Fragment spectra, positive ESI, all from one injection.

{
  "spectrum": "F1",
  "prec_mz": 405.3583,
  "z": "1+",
  "peaks": {"69.0703": [9, "C5H9+"],"71.0495": [65, "C4H7O+"],"71.0859": [48, "C5H11+"],"73.0652": [20, "C4H9O+"],"75.0445": [28, "C3H7O2+"],"87.0446": [8, "C4H7O2+"],"89.0602": 100,"93.0551": [4, "C3H9O3+"],"95.0860": [5, "C7H11+"],"107.0710": [9, "C4H11O3+"],"131.0709": [9, "C6H11O3+"],"163.0978": 21,"181.1087": 59}
}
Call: [M+H]+ of C23H48O5; a weak lead is 1-(1-methoxy-3-octoxypropan-2-yl)oxy-3-octoxypropan-2-ol, CCCCCCCCOCC(O)COC(COC)COCCCCCCCC or something close to it. Class: Glycerolipids. Elutes at 712 s.

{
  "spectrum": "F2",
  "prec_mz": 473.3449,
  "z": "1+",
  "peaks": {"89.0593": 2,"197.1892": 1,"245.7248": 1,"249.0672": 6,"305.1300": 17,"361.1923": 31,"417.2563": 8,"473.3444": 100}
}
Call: Tentative composition C24H50NaO7+. This ion alone may not settle the call. Elutes at 718 s.

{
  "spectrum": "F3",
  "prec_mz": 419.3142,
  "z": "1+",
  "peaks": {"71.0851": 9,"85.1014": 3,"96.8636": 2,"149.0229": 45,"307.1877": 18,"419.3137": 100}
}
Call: Composition C24H44NaO4+; not identified further. Elutes at 763 s.

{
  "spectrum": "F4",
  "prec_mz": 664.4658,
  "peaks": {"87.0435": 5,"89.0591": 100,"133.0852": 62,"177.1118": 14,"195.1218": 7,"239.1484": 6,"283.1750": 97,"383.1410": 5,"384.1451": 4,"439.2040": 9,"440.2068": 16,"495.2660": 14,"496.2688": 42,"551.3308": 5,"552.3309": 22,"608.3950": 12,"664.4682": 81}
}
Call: Fragments with one fitting formula: 89.0591 C4H9O2+, 87.0435 C4H7O2+. Formula candidates: C34H66NO11+ (score 0.11, explains 71%). Elutes at 708 s.

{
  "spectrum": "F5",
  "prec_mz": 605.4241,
  "peaks": {"75.0440": [2, "C3H7O2+"],"87.0436": [3, "C4H7O2+"],"89.0593": [21, "C4H9O2+"],"117.0909": [1, "C6H13O2+"],"129.9876": 2,"133.0855": 11,"177.1121": [3, "C8H17O4+"],"195.1225": [4, "C8H19O5+"],"196.1267": 1,"265.9627": 2,"552.0045": 1,"590.1257": 1,"605.4231": [100, "C30H62NaO10+ precursor"]}
}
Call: Likely Polidocanol, CCCCCCCCCCCCOCCOCCOCCOCCOCCOCCOCCOCCOCCO or a close isomer (C30H62O10, [M+Na]+). Class: Organooxygen compounds. This ion alone may not settle the call. Elutes at 820 s.

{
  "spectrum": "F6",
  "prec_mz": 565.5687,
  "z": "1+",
  "peaks": {"281.2953": [31, "C18H37N2+"],"282.2791": [100, "C18H36NO+"],"299.3058": [29, "C18H39N2O+"],"309.3264": [30, "C20H41N2+"],"310.3103": [97, "C20H40NO+"],"327.3369": [28, "C20H43N2O+"],"565.5660": [11, "C36H73N2O2+ precursor"]}
}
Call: Likely N-[2-(hexadecanoylamino)ethyl]octadecanamide, CCCCCCCCCCCCCCCCCC(=O)NCCNC(=O)CCCCCCCCCCCCCCC or a close isomer (C36H72N2O2, [M+H]+). Elutes at 750 s.
Ranked candidates for C36H72N2O2 [M+H]+: N-[2-(hexadecanoylamino)ethyl]octadecanamide, CCCCCCCCCCCCCCCCCC(=O)NCCNC(=O)CCCCCCCCCCCCCCC (0.73); not listed (0.27)

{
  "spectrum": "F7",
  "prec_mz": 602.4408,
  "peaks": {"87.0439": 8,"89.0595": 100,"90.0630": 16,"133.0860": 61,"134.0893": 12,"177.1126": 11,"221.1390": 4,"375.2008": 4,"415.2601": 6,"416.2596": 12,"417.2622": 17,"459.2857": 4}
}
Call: Fragments with one fitting formula: 89.0595 C4H9O2+, 87.0439 C4H7O2+. Elutes at 781 s.

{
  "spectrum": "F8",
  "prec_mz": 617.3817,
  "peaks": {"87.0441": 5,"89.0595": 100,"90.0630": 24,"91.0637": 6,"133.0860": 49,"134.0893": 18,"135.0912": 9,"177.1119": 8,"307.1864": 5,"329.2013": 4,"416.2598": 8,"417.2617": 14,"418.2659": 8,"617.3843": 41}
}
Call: Fragments with one fitting formula: 135.0912 C8H11N2+, 89.0595 C4H9O2+, 87.0441 C4H7O2+. Elutes at 746 s.

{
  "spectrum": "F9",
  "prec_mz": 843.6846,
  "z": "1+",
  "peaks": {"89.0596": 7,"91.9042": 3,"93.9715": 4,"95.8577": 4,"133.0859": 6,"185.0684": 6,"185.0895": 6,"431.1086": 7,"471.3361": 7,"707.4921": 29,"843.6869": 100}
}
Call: Fragments with one fitting formula: 89.0596 C4H9O2+. Elutes at 840 s.

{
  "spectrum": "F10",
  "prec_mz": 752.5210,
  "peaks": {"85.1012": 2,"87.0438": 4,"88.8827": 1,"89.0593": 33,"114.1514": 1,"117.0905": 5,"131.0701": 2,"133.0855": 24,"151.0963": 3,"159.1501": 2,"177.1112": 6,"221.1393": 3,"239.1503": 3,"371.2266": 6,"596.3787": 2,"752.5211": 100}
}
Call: Fragments with one fitting formula: 131.0701 C6H11O3+, 89.0593 C4H9O2+, 87.0438 C4H7O2+, 85.1012 C6H13+. Elutes at 709 s.

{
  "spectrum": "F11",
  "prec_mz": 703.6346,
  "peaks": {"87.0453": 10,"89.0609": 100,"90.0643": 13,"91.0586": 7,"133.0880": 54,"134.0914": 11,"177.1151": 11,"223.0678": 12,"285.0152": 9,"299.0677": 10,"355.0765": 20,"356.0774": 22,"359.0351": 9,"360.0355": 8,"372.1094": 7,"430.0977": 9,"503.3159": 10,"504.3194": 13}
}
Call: Tentative composition C42H84N2NaO4+. This ion alone may not settle the call. Elutes at 726 s.

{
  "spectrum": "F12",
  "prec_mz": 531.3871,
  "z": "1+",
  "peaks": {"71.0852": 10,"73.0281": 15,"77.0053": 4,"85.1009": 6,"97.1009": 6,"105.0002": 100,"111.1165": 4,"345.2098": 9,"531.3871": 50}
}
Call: Composition C27H56NaO8+; not identified further. This ion alone may not settle the call. Much of the strong signal is not assigned to this ion. Elutes at 819 s.

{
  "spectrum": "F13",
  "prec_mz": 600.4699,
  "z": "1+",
  "peaks": {"87.0439": [6, "C4H7O2+"],"89.0596": [100, "C4H9O2+"],"133.0859": 63,"177.1122": [13, "C8H17O4+"],"415.2538": [32, "C18H39O10+ (C12H27N lost)"]}
}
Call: Likely Polidocanol, CCCCCCCCCCCCOCCOCCOCCOCCOCCOCCOCCOCCOCCO or a close isomer (C30H62O10, [M+NH4]+). Elutes at 794 s.
Ranked candidates for C30H62O10 [M+NH4]+: Polidocanol, CCCCCCCCCCCCOCCOCCOCCOCCOCCOCCOCCOCCOCCO (0.86); not listed (0.14)

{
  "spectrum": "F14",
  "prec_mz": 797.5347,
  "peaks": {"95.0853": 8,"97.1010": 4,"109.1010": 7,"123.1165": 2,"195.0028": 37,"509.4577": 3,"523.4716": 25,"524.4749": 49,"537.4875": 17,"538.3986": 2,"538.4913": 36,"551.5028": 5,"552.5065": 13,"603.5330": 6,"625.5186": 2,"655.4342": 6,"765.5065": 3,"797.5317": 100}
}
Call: Fragments with one fitting formula: 109.1010 C8H13+, 97.1010 C7H13+, 95.0853 C7H11+. Elutes at 809 s.

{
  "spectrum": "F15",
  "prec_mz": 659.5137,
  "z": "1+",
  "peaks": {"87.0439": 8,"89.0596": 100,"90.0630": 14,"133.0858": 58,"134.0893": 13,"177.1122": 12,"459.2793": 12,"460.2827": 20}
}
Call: Tentative composition C33H72NO11+. The selected precursor is its M+1 isotope peak. Elutes at 776 s.

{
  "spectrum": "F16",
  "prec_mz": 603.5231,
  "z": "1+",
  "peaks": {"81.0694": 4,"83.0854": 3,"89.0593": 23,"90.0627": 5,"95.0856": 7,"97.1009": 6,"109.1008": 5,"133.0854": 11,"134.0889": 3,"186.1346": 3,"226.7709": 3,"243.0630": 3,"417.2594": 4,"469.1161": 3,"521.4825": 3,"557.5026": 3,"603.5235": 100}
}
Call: Fragments with one fitting formula: 109.1008 C8H13+, 97.1009 C7H13+, 95.0856 C7H11+, 89.0593 C4H9O2+, 83.0854 C6H11+, 81.0694 C6H9+. Elutes at 730 s.

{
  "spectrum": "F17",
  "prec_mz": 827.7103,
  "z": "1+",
  "peaks": {"89.0594": 1,"91.9645": 1,"91.9712": 1,"95.0851": [4, "C7H11+"],"97.1008": [1, "C7H13+"],"109.1008": [2, "C8H13+"],"135.1169": [1, "C10H15+"],"537.4874": [2, "C34H65O4+"],"549.4877": [11, "C35H65O4+"],"551.5034": [8, "C35H67O4+"],"557.4497": 1,"559.4709": 2,"563.5021": 2,"571.4702": [12, "C35H64NaO4+"],"573.4858": 7,"577.5116": 1,"585.4874": [1, "C36H66NaO4+"],"827.7088": [100, "C51H96NaO6+ precursor"]}
}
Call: Tentative composition C51H96NaO6+. Elutes at 736 s.

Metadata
Sample origin: Burkholderia
Mass spectrometer: Orbitrap ID-X
Extract: methanol pellet extraction
Method: Orbitrap ID-X LC-MS/MS
Dataset: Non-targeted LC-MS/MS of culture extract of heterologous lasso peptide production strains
